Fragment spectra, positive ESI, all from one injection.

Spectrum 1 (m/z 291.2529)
strong (>30%): 57.0704 [C4H9+] 71.0858 [C5H11+] 85.1013 [C6H13+] 89.0598 219.1744
medium (5-30%): 90.9768 91.8922 95.0856 [C7H11+ (loss of C9H24O4)] 109.1015 [C8H13+ (loss of C8H22O4)] 121.1014 [C9H13+ (loss of C7H22O4)] 151.0966 [C6H15O4+ (loss of C10H20)] 220.1780 249.1850 265.1801
Assignment: C16H35O4+; most likely C16H34O4 as [M+H]+. No structure assigned. Likely class: Organooxygen compounds. (p = 0.75). tR 5.2 min.
Candidates for C16H34O4 [M+H]+, with the chance of each: 0.29 2-[2-(2-decoxyethoxy)ethoxy]ethanol, CCCCCCCCCCOCCOCCOCCO | 0.71 not listed

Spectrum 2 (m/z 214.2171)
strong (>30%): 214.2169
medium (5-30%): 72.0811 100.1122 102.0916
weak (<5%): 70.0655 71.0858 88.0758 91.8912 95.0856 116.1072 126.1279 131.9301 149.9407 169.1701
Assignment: By mass alone: 169.1701 C10H21N2+, 126.1279 C8H16N+, 116.1072 C6H14NO+, 102.0916 C5H12NO+, 100.1122 C6H14N+, 88.0758 C4H10NO+, 72.0811 C4H10N+, 71.0858 C5H11+, 70.0655 C4H8N+. Commonly read as 70.0655 (proline immonium), though other structures fit. Formula candidates: C13H28NO+ (73% of fragment height). tR 5.4 min.

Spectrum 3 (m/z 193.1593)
strong (>30%): 135.0444 193.1592 [precursor]
medium (5-30%): 58.0656 81.0701 [C6H9+ (loss of C7H12O)] 93.0700 [C7H9+ (loss of C6H12O)] 95.0856 [C7H11+ (loss of C6H10O)] 107.0857 [C8H11+ (loss of C5H10O)] 109.0650 [C7H9O+ (loss of C6H12)] 109.1014 [C8H13+ (loss of C5H8O)] 123.1171 [C9H15+ (loss of C4H6O)] 129.0201 130.0172 135.1171 [C10H15+ (loss of C3H6O)] 137.0964 [C9H13O+ (loss of C4H8)]
Assignment: Tentative composition C13H21O+. (p = 0.82). tR 5.2 min.

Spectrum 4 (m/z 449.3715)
strong (>30%): 73.0651 [C4H9O+] 126.0528 [C4H9NNaO2+] 346.3086 [C21H41NNaO+ (loss of C4H9NO2)] 391.3663 [C23H48N2NaO+ (loss of C2H2O2)] 449.3715 [precursor]
medium (5-30%): 64.9778 90.9766 141.1275 [C9H17O+] 246.9455 315.1910 324.3264 [C21H42NO+ (loss of C4H8NNaO2)] 347.3112 383.2065 392.3703
Assignment: Tentatively carboxymethyl-dimethyl-[3-(octadecanoylamino)propyl]azanium, CCCCCCCCCCCCCCCCCC(=O)NCCC[N+](C)(C)CC(=O)[O-] or a related isomer (C25H50N2O3, [M+Na]+). A better scan would help confirm this. (p = 0.52). tR 5.8 min.
Candidates for C25H50N2O3 [M+Na]+, with the chance of each: 0.52 carboxymethyl-dimethyl-[3-(octadecanoylamino)propyl]azanium, CCCCCCCCCCCCCCCCCC(=O)NCCC[N+](C)(C)CC(=O)[O-] | 0.48 not listed

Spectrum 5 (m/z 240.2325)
strong (>30%): 69.0703 [C5H9+ (loss of C10H21NO)] 73.0399 83.0857 [C6H11+ (loss of C9H19NO)] 97.1013 [C7H13+ (loss of C8H17NO)] 100.1122 [C6H14N+ (loss of C9H16O)] 111.1171 [C8H15+ (loss of C7H15NO)] 158.1541 [C9H20NO+ (loss of C6H10)] 240.2323 [precursor]
medium (5-30%): 55.0547 [C4H7+ (loss of C11H23NO)] 57.0704 [C4H9+ (loss of C11H21NO)] 72.0811 [C4H10N+ (loss of C11H20O)] 95.0856 [C7H11+ (loss of C8H19NO)] 167.1544 198.2220 [C13H28N+ (loss of C2H2O)]
Assignment: C15H30NO+; most likely C15H29NO as [M+H]+. No structure assigned. (p = 0.84). tR 5.5 min.

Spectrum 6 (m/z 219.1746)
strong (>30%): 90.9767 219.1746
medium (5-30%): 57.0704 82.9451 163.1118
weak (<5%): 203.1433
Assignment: Tentative composition C15H23O+. tR 5.2 min.

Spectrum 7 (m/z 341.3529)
strong (>30%): 296.2950 [C19H38NO+ (loss of C2H7N)] 341.3529 [precursor]
medium (5-30%): 297.2984
weak (<5%): 90.9767
Assignment: Tentatively N-[3-(dimethylamino)propyl]hexadecanamide, CCCCCCCCCCCCCCCC(=O)NCCCN(C)C or a related isomer (C21H44N2O, [M+H]+). Likely class: Fatty Acyls. (p = 0.70). tR 5.2 min.
Candidates for C21H44N2O [M+H]+, with the chance of each: 0.70 N-[3-(dimethylamino)propyl]hexadecanamide, CCCCCCCCCCCCCCCC(=O)NCCCN(C)C | 0.30 not listed

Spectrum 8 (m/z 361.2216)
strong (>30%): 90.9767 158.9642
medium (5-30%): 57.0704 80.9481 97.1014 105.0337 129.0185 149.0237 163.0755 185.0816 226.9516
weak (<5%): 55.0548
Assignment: Tentative composition C18H33O7+. A better scan would help confirm this. Much of the strong signal is not assigned to this ion. tR 5.8 min.

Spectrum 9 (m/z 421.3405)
strong (>30%): 80.9481 90.9768 126.0529 [C4H9NNaO2+] 211.2061 [C14H27O+] 318.2769 [C19H37NNaO+ (loss of C4H9NO2)] 363.3351 [C21H44N2NaO+ (loss of C2H2O2)] 421.3405 [precursor]
medium (5-30%): 89.0599 95.0858 [C7H11+] 109.1015 [C8H13+] 123.1171 [C9H15+] 193.1958 [C14H25+] 195.1234 296.2953 [C19H38NO+ (loss of C4H8NNaO2)]
Assignment: C23H46N2NaO3+; most likely C23H46N2O3 as [M+Na]+. No structure assigned. A better scan would help confirm this. (p = 0.74). tR 5.2 min.
Candidates for C23H46N2O3 [M+Na]+, with the chance of each: 0.38 pendecamaine, CCCCCCCCCCCCCCCC(=O)NCCC[N+](C)(C)CC(=O)[O-] | 0.05 CCCCCCCCC(CCCCCC)C([O-])=NCCC[N+](C)(C)CC(=O)O | 0.57 not listed

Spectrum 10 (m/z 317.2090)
strong (>30%): 317.2088 [precursor]
medium (5-30%): 69.0702 [C5H9+] 90.9767 95.0856 [C7H11+] 123.0808 [C8H11O+ (loss of C10H19NaO2)]
weak (<5%): 71.0859 [C5H11+] 83.0856 [C6H11+] 97.1012 [C7H13+] 109.1012 [C8H13+] 111.0443 [C6H7O2+] 123.1170 [C9H15+ (loss of C9H15NaO3)] 211.2058 [C14H27O+ (loss of C4H3NaO2)] 221.1172 290.9787
Assignment: C18H30NaO3+; most likely C18H30O3 as [M+Na]+. No structure assigned. This ion alone may not settle the call. (p = 0.76). tR 5.6 min.

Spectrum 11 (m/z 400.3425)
strong (>30%): 57.0704 [C4H9+] 89.0598 121.0650 [C8H9O+] 165.0912 [C10H13O2+] 271.1541
medium (5-30%): 81.0701 [C6H9+] 93.0702 [C7H9+] 122.0686 133.0862 177.1125 209.1173 [C12H17O3+ (loss of C11H29NO)] 272.1574 283.2636 [C18H35O2+ (loss of C5H11NO2)] 383.2791
Assignment: Composition C23H46NO4+; not identified further. A better scan would help confirm this. (p = 0.95). tR 5.5 min.

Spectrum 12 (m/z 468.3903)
strong (>30%): 89.0598 133.0863 239.1491 [C10H23O6+]
medium (5-30%): 57.0704 [C4H9+] 69.0703 [C5H9+] 83.0857 [C6H11+] 97.1014 [C7H13+] 109.1014 [C8H13+] 111.1171 [C8H15+] 123.0807 [C8H11O+] 127.1124 [C8H15O+] 240.1533 246.0870 317.9931
Assignment: Tentatively Hexaethylene glycol monododecyl ether, CCCCCCCCCCCCOCCOCCOCCOCCOCCOCCO or a related isomer (C24H50O7, [M+NH4]+). (p = 0.52). tR 5.2 min.
Candidates for C24H50O7 [M+NH4]+, with the chance of each: 0.08 OCCCCCCCCCCCCCCOCCOCCOCCOCCOCCO (in silico) | 0.06 CCCCCCCCCCCCC(O)COCCOCCOCCOCCOCCO | 0.04 Hexaethylene glycol monododecyl ether, CCCCCCCCCCCCOCCOCCOCCOCCOCCOCCO | 0.82 not listed

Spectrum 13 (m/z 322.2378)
strong (>30%): 57.0704 [C4H9+] 71.0859 [C5H11+] 85.1013 [C6H13+] 89.0598 151.0967 281.2589
medium (5-30%): 69.0703 [C5H9+] 83.0857 [C6H11+] 95.0856 [C7H11+] 97.1013 [C7H13+] 109.1014 [C8H13+] 123.1172 [C9H15+ (loss of C10H17NO3)] 133.0864 282.2628
Assignment: C19H32NO3+; most likely C19H28O3 as [M+NH4]+. No structure assigned. (p = 0.87). tR 5.5 min.

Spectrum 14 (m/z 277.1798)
strong (>30%): 57.0704 [C4H9+] 71.0858 [C5H11+] 80.9480 161.0961 [C11H13O+ (loss of C6H12O2)] 165.0549 [C9H9O3+ (loss of C8H16)] 203.1070 [C13H15O2+ (loss of C4H10O)] 221.1175 [C13H17O3+ (loss of C4H8)]
medium (5-30%): 64.9778 85.1014 [C6H13+ (loss of C11H12O3)] 90.9767 175.1119 [C12H15O+ (loss of C5H10O2)] 179.1069 [C11H15O2+ (loss of C6H10O)] 219.1744 [C15H23O+ (loss of C2H2O2)] 222.1210
Assignment: C17H25O3+; most likely C17H24O3 as [M+H]+. No structure assigned. (p = 0.85). tR 5.5 min.

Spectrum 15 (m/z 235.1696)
strong (>30%): 235.1694 [precursor]
medium (5-30%): 57.0704 [C4H9+ (*C(C)(C)C)] 179.1070 [C11H15O2+ (*c1cc(C=O)cc(C(C)(C)C)c1O)]
weak (<5%): 70.8991 90.9767 91.8911 95.0854 [C7H11+ (loss of C8H12O2)] 123.0444 [C7H7O2+ (loss of C8H16)] 154.9669 180.1102
Assignment: Likely 3,5-Ditert-butyl-4-hydroxybenzaldehyde, CC(C)(C)c1cc(C=O)cc(C(C)(C)C)c1O (C15H22O2, [M+H]+). (p = 0.87). tR 5.4 min.
Candidates for C15H22O2 [M+H]+, with the chance of each: 0.87 3,5-Ditert-butyl-4-hydroxybenzaldehyde, CC(C)(C)c1cc(C=O)cc(C(C)(C)C)c1O | 0.06 3,5-Di-tert-butylsalicylaldehyde, CC(C)(C)c1cc(C=O)c(O)c(C(C)(C)C)c1 | 0.07 not listed

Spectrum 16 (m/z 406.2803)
strong (>30%): 90.9768 113.0599 [C6H9O2+] 129.0185 [C5H5O4+] 149.0236 [C8H5O3+]
medium (5-30%): 57.0704 [C4H9+] 71.0859 [C5H11+] 91.8914 105.0699 [C8H9+] 164.9076 185.0812 [C9H13O4+] 220.9351 223.0638 259.1539 [C13H23O5+ (loss of C7H17NO2)] 287.1441
Assignment: C20H40NO7+; most likely C20H36O7 as [M+NH4]+. No structure assigned. (p = 0.76). tR 5.8 min.

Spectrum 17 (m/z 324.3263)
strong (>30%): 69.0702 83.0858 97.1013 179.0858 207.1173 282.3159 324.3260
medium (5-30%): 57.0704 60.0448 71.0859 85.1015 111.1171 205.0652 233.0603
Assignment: Mass differences fit C2H2O to 282.3159. By mass alone: 111.1171 C8H15+, 97.1013 C7H13+, 85.1015 C6H13+, 83.0858 C6H11+, 71.0859 C5H11+, 69.0702 C5H9+, 60.0448 C2H6NO+, 57.0704 C4H9+. tR 5.5 min.

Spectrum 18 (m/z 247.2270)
strong (>30%): 57.0704 [C4H9+ (loss of C10H22O3)] 71.0859 [C5H11+ (loss of C9H20O3)] 85.1013 [C6H13+ (loss of C8H18O3)] 89.0598 107.0704 [C4H11O3+ (loss of C10H20)]
medium (5-30%): 59.0496 [C3H7O+ (loss of C11H24O2)] 64.9778 90.0632 124.0872
weak (<5%): 58.0738 72.0893
Assignment: Tentatively 2-(2-decoxyethoxy)ethanol, CCCCCCCCCCOCCOCCO or a related isomer (C14H30O3, [M+H]+). Likely class: Organooxygen compounds. (p = 0.55). tR 5.4 min.
Candidates for C14H30O3 [M+H]+, with the chance of each: 0.55 2-(2-decoxyethoxy)ethanol, CCCCCCCCCCOCCOCCO | 0.07 2-[2-(8-methylnonoxy)ethoxy]ethanol, CC(C)CCCCCCCOCCOCCO | 0.06 2-[2-(7-methylnonoxy)ethoxy]ethanol, CCC(C)CCCCCCOCCOCCO | 0.32 not listed

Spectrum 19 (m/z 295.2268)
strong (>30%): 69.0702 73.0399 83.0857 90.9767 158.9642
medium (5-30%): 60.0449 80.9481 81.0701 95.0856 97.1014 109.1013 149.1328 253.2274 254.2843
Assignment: Composition C18H31O3+; not identified further. Much of the strong signal is not assigned to this ion. tR 5.3 min.

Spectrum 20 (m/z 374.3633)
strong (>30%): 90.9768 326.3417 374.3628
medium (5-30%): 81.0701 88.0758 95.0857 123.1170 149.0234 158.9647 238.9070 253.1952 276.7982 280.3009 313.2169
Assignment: Tentative composition C22H48NO3+. The call may need more than this one scan. tR 5.7 min.

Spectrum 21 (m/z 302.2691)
strong (>30%): 90.9767 240.2323 [C15H30NO+ (loss of C2H6O2)]
medium (5-30%): 57.0704 [C4H9+] 71.0858 [C5H11+] 72.0448 [C3H6NO+] 83.0858 [C6H11+] 88.0757 [C4H10NO+] 91.8917 106.0863 [C4H12NO2+ (loss of C13H24O)] 137.0600 173.0810 212.2372 [C14H30N+ (loss of C3H6O3)] 241.2353 284.2951
Assignment: Tentative composition C17H36NO3+. (p = 0.85). tR 5.5 min.
Candidates for C17H35NO3 [M+H]+, with the chance of each: 0.14 N-[3-(2-hydroxyethoxy)propyl]dodecanamide, CCCCCCCCCCCC(=O)NCCCOCCO | 0.86 not listed

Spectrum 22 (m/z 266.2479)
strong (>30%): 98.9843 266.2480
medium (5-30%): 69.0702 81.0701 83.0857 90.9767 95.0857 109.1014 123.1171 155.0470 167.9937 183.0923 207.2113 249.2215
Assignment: Mass differences fit NH3 to 249.2215. By mass alone: 123.1171 C9H15+, 109.1014 C8H13+, 95.0857 C7H11+, 83.0857 C6H11+, 81.0701 C6H9+, 69.0702 C5H9+. tR 5.5 min.

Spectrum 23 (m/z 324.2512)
strong (>30%): 324.2511 [precursor]
medium (5-30%): 55.0547 [C4H7+] 57.0704 [C4H9+] 60.0449 [C2H6NO+] 69.0703 [C5H9+] 71.0858 [C5H11+] 83.0858 [C6H11+] 85.1013 [C6H13+] 95.0856 [C7H11+] 97.1013 [C7H13+] 111.1170 [C8H15+] 179.0857 282.3158
weak (<5%): 81.0700 [C6H9+]
Assignment: Tentative composition C17H35NNaO3+. This ion alone may not settle the call. (p = 0.84). tR 5.5 min.

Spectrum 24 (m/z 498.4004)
strong (>30%): 89.0598 [C4H9O2+] 133.0862 [C6H13O3+]
medium (5-30%): 90.9767 105.0700 [C8H9+] 158.9641 177.1125 [C8H17O4+] 226.9521 327.2014 [C14H31O8+ (loss of C11H25N)]
weak (<5%): 80.9481
Assignment: Tentatively CCCCCCCCCCCOCCOCCOCCOCCOCCOCCOCCO or a related isomer (C25H52O8, [M+NH4]+). Likely class: Organooxygen compounds. (p = 0.66). tR 5.6 min.
Candidates for C25H52O8 [M+NH4]+, with the chance of each: 0.66 CCCCCCCCCCCOCCOCCOCCOCCOCCOCCOCCO | 0.34 not listed

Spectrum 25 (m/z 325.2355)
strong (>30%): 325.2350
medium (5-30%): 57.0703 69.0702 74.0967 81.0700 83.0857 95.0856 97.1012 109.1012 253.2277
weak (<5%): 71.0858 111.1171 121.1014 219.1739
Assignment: By mass alone: 121.1014 C9H13+, 111.1171 C8H15+, 109.1012 C8H13+, 97.1012 C7H13+, 95.0856 C7H11+, 83.0857 C6H11+, 81.0700 C6H9+, 74.0967 C4H12N+, 71.0858 C5H11+, 69.0702 C5H9+, 57.0703 C4H9+. tR 5.3 min.

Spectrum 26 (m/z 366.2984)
strong (>30%): 366.2977 [precursor]
medium (5-30%): 90.9768 102.1279 [C6H16N+] 110.0578 [C4H9NNaO+]
weak (<5%): 74.0967 [C4H12N+] 80.9481 89.0598 95.0855 [C7H11+] 97.1012 [C7H13+] 123.0806 [C8H11O+] 133.0861 151.0967 247.0726 303.2310
Assignment: Tentatively N,N-bis(2-hydroxyethyl)hexadecanamide, CCCCCCCCCCCCCCCC(=O)N(CCO)CCO or a related isomer (C20H41NO3, [M+Na]+). Likely class: Fatty Acyls. This ion alone may not settle the call. (p = 0.52). tR 5.3 min.

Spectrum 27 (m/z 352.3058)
strong (>30%): 89.0598 133.0862 195.1232 [C8H19O5+ (loss of C10H23N)]
medium (5-30%): 57.0704 [C4H9+] 71.0858 [C5H11+] 80.9481 85.1013 [C6H13+] 90.9767 107.0704 [C4H11O3+] 123.0807 [C8H11O+] 151.0967 [C6H15O4+] 177.1124 193.1230 196.1268
Assignment: Tentatively 2-[2-[2-(2-decoxyethoxy)ethoxy]ethoxy]ethanol, CCCCCCCCCCOCCOCCOCCOCCO or a related isomer (C18H38O5, [M+NH4]+). Likely class: Organooxygen compounds. (p = 0.59). tR 5.3 min.
Candidates for C18H38O5 [M+NH4]+, with the chance of each: 0.59 2-[2-[2-(2-decoxyethoxy)ethoxy]ethoxy]ethanol, CCCCCCCCCCOCCOCCOCCOCCO | 0.07 2-[2-[2-[2-(8-methylnonoxy)ethoxy]ethoxy]ethoxy]ethanol, CC(C)CCCCCCCOCCOCCOCCOCCO | 0.34 not listed

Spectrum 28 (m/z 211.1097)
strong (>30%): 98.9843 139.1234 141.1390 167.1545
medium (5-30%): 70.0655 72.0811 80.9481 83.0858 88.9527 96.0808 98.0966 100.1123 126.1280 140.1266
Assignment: By mass alone: 139.1234 C8H15N2+, 100.1123 C6H14N+, 98.0966 C6H12N+, 96.0808 C6H10N+, 83.0858 C6H11+, 72.0811 C4H10N+, 70.0655 C4H8N+. Commonly read as 70.0655 (proline immonium), though other structures fit. tR 5.4 min.

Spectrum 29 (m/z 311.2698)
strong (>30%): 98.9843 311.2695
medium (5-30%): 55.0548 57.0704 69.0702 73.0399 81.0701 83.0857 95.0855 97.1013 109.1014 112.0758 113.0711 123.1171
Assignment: By mass alone: 123.1171 C9H15+, 113.0711 C5H9N2O+, 112.0758 C6H10NO+, 109.1014 C8H13+, 97.1013 C7H13+, 95.0855 C7H11+, 83.0857 C6H11+, 81.0701 C6H9+, 73.0399 C2H5N2O+, 69.0702 C5H9+, 57.0704 C4H9+, 55.0548 C4H7+. tR 5.4 min.

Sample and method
Instrument: Q Exactive
Run details: run type: blank
Study: U19 T1000 Serum Untargeted Metabolomics
